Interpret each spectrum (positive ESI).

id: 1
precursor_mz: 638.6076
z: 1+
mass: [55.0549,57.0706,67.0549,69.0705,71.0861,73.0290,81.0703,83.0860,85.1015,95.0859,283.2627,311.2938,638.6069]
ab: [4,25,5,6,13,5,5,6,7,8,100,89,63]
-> Ion formula C40H80NO4+; adduct and structure open. tR 9.8 min.

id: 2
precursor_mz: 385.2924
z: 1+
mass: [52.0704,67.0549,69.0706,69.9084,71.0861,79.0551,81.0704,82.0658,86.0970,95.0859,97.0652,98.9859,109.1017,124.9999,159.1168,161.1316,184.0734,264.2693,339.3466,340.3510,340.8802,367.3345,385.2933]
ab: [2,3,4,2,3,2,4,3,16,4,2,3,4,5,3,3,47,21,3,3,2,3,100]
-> By mass alone: 159.1168 C12H15+, 109.1017 C8H13+, 97.0652 C6H9O+, 95.0859 C7H11+, 86.0970 C5H12N+, 82.0658 C5H8N+, 81.0704 C6H9+, 71.0861 C5H11+, 69.0706 C5H9+, 67.0549 C5H7+. tR 8.9 min.

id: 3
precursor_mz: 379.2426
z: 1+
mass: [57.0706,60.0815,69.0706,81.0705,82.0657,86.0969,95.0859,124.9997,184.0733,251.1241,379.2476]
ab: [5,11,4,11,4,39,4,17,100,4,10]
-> By mass alone: 86.0969 C5H12N+, 81.0705 C6H9+, 60.0815 C3H10N+. tR 9.4 min.

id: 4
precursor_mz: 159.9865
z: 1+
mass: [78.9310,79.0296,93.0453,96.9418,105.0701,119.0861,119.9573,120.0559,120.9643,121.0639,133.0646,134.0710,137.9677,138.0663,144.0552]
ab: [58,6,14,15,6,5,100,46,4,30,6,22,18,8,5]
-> Likely inorganic or metal-containing ion. tR 9.3 min.

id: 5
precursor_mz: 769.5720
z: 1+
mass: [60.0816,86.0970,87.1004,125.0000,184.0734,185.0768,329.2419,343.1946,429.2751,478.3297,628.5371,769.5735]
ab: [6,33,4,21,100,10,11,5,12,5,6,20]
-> By mass alone: 86.0970 C5H12N+, 60.0816 C3H10N+. tR 8.7 min.

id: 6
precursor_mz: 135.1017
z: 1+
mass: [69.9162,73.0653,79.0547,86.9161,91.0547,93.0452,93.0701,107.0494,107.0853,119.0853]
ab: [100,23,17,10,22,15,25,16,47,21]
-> Ion formula probably C6H15O3+. tR 8.9 min.

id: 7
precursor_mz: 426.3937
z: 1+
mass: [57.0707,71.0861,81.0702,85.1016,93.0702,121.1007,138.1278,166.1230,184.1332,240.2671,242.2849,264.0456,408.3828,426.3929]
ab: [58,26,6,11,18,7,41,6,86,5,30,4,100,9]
label: ["C4H9+","C5H11+","C6H9+","C6H13+","C7H9+","C9H13+","C9H16N+","C10H16NO+","C10H18NO2+",null,"C16H36N+",null,null,"precursor"]
-> Likely formula C26H51NO3 ([M+H]+, ion C26H52NO3+). Likely class: Fatty Acyls. tR 8.8 min.
Candidates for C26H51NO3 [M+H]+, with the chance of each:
CCCCCCCCCCCCCCCCNC(=O)CCCCCCCCC(=O)O (in silico), p=0.20
not listed, p=0.80

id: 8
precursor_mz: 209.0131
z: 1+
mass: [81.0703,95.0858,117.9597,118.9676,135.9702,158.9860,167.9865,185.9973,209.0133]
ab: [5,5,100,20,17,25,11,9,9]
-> No annotation. tR 8.6 min.

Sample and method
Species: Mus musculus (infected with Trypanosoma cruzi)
Mass spectrometer: Q Exactive
Extract: methanol (100%)
Health: chronic Chagas disease
Treatment: benznidazole
Latitude and longitude as deposited: 35.19 N, 97.44 W
Method: polar C18, positive mode, Q Exactive
Material: blood plasma
Project: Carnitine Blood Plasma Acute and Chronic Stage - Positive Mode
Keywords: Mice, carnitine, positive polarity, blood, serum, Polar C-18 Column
